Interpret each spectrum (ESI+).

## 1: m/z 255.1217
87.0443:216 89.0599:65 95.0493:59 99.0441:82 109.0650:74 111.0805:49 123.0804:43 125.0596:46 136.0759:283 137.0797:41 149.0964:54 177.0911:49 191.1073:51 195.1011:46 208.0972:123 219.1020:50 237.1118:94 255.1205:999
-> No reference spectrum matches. No confident formula. Losses from the precursor: H2O to 237.1118, C2H4O2 to 195.1011. Small ions: 89.0599 C4H9O2+, 87.0443 C4H7O2+. Commonly read as 89.0599 (polyethylene glycol unit), though other structures fit. Elutes at 1.6 min.

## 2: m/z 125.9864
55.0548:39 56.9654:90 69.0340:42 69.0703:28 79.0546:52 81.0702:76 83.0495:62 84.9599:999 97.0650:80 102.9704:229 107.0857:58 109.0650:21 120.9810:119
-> Likely calcium adduct ion: CaC3H4NO2+. Elutes at 1.6 min.

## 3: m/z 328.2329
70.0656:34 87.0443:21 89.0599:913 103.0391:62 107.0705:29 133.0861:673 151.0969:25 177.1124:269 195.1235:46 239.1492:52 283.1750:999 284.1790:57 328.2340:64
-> Tentatively CCOCCOCCOCCOCCOCCOCCO (C14H30O7, [M+NH4]+). Elutes at 1.4 min.
Annotated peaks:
  89.0599 = C4H9O2+
  103.0391 = C4H7O3+
  133.0861 = C6H13O3+
  177.1124 = C8H17O4+
  195.1235 = C8H19O5+
  239.1492 = C10H23O6+ (C4H11NO lost)
  283.1750 = C12H27O7+ (C2H7N lost)
  328.2340 = C14H34NO7+ (precursor)
Chance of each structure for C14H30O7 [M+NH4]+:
  CCOCCOCCOCCOCCOCCOCCO: 0.63
  none of these: 0.37

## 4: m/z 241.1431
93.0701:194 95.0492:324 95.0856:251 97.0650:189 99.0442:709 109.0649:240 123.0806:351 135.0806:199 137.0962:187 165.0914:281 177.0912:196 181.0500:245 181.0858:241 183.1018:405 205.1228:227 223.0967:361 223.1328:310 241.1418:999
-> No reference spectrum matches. No confident formula. Losses from the precursor: H2O to 223.1328, 2 H2O to 205.1228, C6H10O4 to 95.0856. Small ions: 95.0856 C7H11+, 93.0701 C7H9+. Elutes at 1.5 min.

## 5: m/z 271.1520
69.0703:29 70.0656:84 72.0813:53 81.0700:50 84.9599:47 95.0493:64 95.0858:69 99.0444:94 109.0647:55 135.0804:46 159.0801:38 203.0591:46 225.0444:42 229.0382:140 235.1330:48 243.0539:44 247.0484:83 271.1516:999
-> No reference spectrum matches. No confident formula. Small ions: 95.0858 C7H11+, 81.0700 C6H9+, 72.0813 C4H10N+, 70.0656 C4H8N+, 69.0703 C5H9+. Commonly read as 70.0656 (proline immonium), though other structures fit. Elutes at 1.4 min.

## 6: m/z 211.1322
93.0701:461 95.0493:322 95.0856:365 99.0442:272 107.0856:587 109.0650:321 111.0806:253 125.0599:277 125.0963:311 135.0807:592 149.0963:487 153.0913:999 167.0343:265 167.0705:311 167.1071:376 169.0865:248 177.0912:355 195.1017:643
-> Best ion formula, uncertain: C12H19O3+. Elutes at 1.5 min.
Annotated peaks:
  93.0701 = C7H9+
  95.0493 = C6H7O+
  95.0856 = C7H11+
  99.0442 = C5H7O2+
  107.0856 = C8H11+
  109.0650 = C7H9O+
  111.0806 = C7H11O+
  125.0599 = C7H9O2+ (C5H10O lost)
  135.0807 = C9H11O+ (C3H8O2 lost)
  149.0963 = C10H13O+ (C2H6O2 lost)
  153.0913 = C9H13O2+ (C3H6O lost)
  167.0705 = C9H11O3+ (C3H8 lost)
  167.1071 = C10H15O2+ (C2H4O lost)
  169.0865 = C9H13O3+ (C3H6 lost)
  177.0912 = C11H13O2+ (CH6O lost)
  195.1017 = C11H15O3+ (CH4 lost)

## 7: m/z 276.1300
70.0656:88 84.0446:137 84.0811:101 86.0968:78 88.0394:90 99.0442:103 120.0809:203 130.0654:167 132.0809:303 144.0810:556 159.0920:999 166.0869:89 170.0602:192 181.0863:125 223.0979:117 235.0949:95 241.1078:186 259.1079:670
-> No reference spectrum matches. No confident formula. Small ions: 159.0920 C10H11N2+, 120.0809 C8H10N+, 88.0394 C3H6NO2+, 70.0656 C4H8N+. Commonly read as 159.0920 (tryptophan immonium), 120.0809 (phenylalanine immonium), though other structures fit. Elutes at 1.4 min.

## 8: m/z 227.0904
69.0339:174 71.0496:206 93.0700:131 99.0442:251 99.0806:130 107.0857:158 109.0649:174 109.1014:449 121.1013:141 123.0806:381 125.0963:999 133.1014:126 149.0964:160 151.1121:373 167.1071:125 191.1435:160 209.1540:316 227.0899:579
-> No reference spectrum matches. Formula candidates: C11H15O5+, score 0.79. If right, neutral C11H14O5, [M+H]+. Under C11H15O5+: fragments: 149.0964 C10H13O+, 109.1014 C8H13+, 109.0649 C7H9O+, 107.0857 C8H11+, 99.0806 C6H11O+, 99.0442 C5H7O2+, 93.0700 C7H9+, 71.0496 C4H7O+, 69.0339 C4H5O+. Elutes at 1.6 min.

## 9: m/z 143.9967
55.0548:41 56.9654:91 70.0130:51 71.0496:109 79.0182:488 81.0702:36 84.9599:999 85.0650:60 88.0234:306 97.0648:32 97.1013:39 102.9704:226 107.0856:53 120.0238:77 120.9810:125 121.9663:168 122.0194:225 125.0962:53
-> Likely inorganic or metal-containing ion. A better scan would help confirm this. Elutes at 1.5 min.

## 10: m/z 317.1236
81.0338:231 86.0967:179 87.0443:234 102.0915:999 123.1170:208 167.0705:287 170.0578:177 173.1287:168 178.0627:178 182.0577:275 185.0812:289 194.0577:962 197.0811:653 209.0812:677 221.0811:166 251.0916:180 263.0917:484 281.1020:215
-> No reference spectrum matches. No confident formula. Losses from the precursor: 2 H2O to 281.1020, 3 H2O to 263.0917, C5H8O4 to 185.0812. Small ions: 123.1170 C9H15+, 87.0443 C4H7O2+, 86.0967 C5H12N+, 81.0338 C5H5O+. Commonly read as 86.0967 (leucine or isoleucine immonium), though other structures fit. Elutes at 1.7 min.

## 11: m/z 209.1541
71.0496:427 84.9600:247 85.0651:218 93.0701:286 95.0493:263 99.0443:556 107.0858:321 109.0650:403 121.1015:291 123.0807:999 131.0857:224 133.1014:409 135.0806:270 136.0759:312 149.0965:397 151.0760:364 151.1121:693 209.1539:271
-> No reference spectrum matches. No confident formula. Small ions: 151.1121 C10H15O+, 149.0965 C10H13O+, 133.1014 C10H13+, 107.0858 C8H11+, 93.0701 C7H9+, 85.0651 C5H9O+, 71.0496 C4H7O+. Elutes at 1.6 min.

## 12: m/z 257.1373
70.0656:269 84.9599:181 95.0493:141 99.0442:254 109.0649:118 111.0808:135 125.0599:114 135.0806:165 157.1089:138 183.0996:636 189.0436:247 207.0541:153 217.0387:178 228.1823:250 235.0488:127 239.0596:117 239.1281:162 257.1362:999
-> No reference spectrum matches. No confident formula. Small ions: 111.0808 C7H11O+, 70.0656 C4H8N+. Commonly read as 70.0656 (proline immonium), though other structures fit. Elutes at 1.5 min.

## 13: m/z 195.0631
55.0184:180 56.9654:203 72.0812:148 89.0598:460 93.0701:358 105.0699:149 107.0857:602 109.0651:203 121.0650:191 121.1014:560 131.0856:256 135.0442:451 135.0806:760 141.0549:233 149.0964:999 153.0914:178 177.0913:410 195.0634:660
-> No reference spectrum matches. No confident formula. Small ions: 109.0651 C7H9O+, 93.0701 C7H9+, 89.0598 C4H9O2+, 55.0184 C3H3O+. Commonly read as 89.0598 (polyethylene glycol unit), though other structures fit. Elutes at 1.5 min.

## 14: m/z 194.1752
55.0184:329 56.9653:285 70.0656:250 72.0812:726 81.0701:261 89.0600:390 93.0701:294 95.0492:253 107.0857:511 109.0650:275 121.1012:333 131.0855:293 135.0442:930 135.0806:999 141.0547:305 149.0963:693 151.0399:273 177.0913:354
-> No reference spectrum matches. No confident formula. Elutes at 1.5 min.

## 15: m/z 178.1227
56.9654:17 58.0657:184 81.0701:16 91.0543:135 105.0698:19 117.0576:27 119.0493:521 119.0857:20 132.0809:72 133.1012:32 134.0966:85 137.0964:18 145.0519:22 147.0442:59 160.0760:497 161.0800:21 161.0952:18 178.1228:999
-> Likely formula C11H16NO ([M]+, ion C11H16NO+). Elutes at 1.7 min.
Annotated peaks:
  58.0657 = C3H8N+
  91.0543 = C7H7+ (C4H9NO lost)
  119.0493 = C8H7O+ (C3H9N lost)
  132.0809 = C9H10N+ (C2H6O lost)
  133.1012 = C10H13+ (CH3NO lost)
  134.0966 = C9H12N+ (C2H4O lost)
  178.1228 = C11H16NO+ (precursor)
Chance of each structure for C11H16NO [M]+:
  (2-formylphenyl)methyl-trimethylazanium, C[N+](C)(C)Cc1ccccc1C=O: 0.19
  (3-formylphenyl)methyl-trimethylazanium, C[N+](C)(C)Cc1cccc(C=O)c1: 0.05
  trimethyl(phenacyl)azanium, C[N+](C)(C)CC(=O)c1ccccc1: 0.03
  none of these: 0.73

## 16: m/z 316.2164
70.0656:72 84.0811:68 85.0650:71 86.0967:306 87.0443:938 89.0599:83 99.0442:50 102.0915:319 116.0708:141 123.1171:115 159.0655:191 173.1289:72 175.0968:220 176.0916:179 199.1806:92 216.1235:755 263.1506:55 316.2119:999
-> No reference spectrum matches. No confident formula. Small ions: 123.1171 C9H15+, 116.0708 C5H10NO2+, 89.0599 C4H9O2+, 87.0443 C4H7O2+, 86.0967 C5H12N+, 84.0811 C5H10N+, 70.0656 C4H8N+. Commonly read as 86.0967 (leucine or isoleucine immonium), though other structures fit. Elutes at 1.5 min.

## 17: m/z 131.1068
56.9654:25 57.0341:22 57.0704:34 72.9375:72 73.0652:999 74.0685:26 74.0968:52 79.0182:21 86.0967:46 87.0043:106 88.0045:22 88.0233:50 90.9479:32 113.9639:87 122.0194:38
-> Likely formula C7H14O2 ([M+H]+, ion C7H15O2+). Elutes at 1.6 min.
Annotated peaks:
  73.0652 = C4H9O+ (C3H6O lost)
Chance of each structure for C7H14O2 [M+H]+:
  4-methoxy-4-methylpentan-2-one, COC(C)(C)CC(C)=O: 0.27
  and trans-2-Isopropyl-4-methyl-1,3-dioxolane, CC1COC(C(C)C)O1: 0.03
  none of these: 0.70

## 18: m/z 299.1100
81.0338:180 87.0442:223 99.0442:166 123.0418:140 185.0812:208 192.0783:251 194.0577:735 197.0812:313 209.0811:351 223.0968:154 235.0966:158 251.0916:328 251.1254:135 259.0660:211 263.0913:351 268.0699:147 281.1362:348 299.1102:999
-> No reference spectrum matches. No confident formula. Small ions: 87.0442 C4H7O2+, 81.0338 C5H5O+. Elutes at 1.7 min.

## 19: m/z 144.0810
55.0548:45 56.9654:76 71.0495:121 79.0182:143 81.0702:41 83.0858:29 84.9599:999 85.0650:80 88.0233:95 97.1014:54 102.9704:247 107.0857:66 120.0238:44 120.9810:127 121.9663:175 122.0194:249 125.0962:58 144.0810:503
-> Best ion formula, uncertain: C10H10N+. Some main peaks are unassigned, so the spectrum may be mixed. Elutes at 1.5 min.

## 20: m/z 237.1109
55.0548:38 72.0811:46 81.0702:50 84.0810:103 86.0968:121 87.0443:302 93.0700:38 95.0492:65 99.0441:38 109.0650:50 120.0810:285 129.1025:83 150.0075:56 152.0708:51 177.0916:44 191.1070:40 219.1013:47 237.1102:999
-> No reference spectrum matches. No confident formula. Losses from the precursor: H2O to 219.1013. Small ions: 120.0810 C8H10N+, 93.0700 C7H9+, 87.0443 C4H7O2+, 86.0968 C5H12N+, 84.0810 C5H10N+, 81.0702 C6H9+, 72.0811 C4H10N+, 55.0548 C4H7+. Commonly read as 120.0810 (phenylalanine immonium), 86.0968 (leucine or isoleucine immonium), 84.0810 (lysine or pipecolate immonium), though other structures fit. Elutes at 1.6 min.

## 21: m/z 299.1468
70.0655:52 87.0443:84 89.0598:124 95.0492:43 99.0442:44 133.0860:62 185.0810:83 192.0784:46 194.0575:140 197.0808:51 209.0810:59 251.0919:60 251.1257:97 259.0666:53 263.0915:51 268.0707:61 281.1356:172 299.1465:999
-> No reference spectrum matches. No confident formula. Losses from the precursor: H2O to 281.1356. Small ions: 89.0598 C4H9O2+, 87.0443 C4H7O2+, 70.0655 C4H8N+. Commonly read as 89.0598 (polyethylene glycol unit), 70.0655 (proline immonium), though other structures fit. Elutes at 1.7 min.

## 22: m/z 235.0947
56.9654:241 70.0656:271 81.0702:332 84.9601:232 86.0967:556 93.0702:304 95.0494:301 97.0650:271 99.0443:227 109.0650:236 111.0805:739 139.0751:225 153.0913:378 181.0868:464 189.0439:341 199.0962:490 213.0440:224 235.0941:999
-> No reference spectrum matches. No confident formula. Small ions: 93.0702 C7H9+, 86.0967 C5H12N+, 81.0702 C6H9+, 70.0656 C4H8N+. Commonly read as 86.0967 (leucine or isoleucine immonium), 70.0656 (proline immonium), though other structures fit. Elutes at 1.4 min.

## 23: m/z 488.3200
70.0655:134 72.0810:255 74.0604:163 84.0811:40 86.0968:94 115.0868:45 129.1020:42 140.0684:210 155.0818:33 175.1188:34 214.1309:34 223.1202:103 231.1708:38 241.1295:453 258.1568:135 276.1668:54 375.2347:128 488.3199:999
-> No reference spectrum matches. No confident formula. Small ions: 115.0868 C5H11N2O+, 86.0968 C5H12N+, 84.0811 C5H10N+, 74.0604 C3H8NO+, 72.0810 C4H10N+, 70.0655 C4H8N+. Commonly read as 86.0968 (leucine or isoleucine immonium), 70.0655 (proline immonium), though other structures fit. Elutes at 1.4 min.

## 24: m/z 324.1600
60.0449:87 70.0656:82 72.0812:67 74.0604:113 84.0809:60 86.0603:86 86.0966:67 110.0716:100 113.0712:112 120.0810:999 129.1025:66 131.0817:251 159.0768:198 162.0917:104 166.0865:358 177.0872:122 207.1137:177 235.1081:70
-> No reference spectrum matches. No confident formula. Small ions: 131.0817 C5H11N2O2+, 120.0810 C8H10N+, 113.0712 C5H9N2O+, 86.0966 C5H12N+, 86.0603 C4H8NO+, 84.0809 C5H10N+, 74.0604 C3H8NO+, 72.0812 C4H10N+, 70.0656 C4H8N+, 60.0449 C2H6NO+. Commonly read as 120.0810 (phenylalanine immonium), though other structures fit. Elutes at 1.4 min.

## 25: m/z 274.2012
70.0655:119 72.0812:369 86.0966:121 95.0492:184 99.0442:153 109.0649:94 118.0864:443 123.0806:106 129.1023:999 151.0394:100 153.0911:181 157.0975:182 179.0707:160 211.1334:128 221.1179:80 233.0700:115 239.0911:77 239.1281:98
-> Best ion formula, uncertain: C14H28NO4+. A better scan would help confirm this. Elutes at 1.7 min.

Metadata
Organism: Homo sapiens
MS platform: Q Exactive
Study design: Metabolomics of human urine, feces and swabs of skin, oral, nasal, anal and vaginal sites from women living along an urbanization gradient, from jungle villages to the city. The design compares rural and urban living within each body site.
Run details: material: vagina; clinical group: healthy; method: C18 positive ESI, Q Exactive; extract: ethanol-water (9:1)
Data set: Amerindians UrbanizationGradient
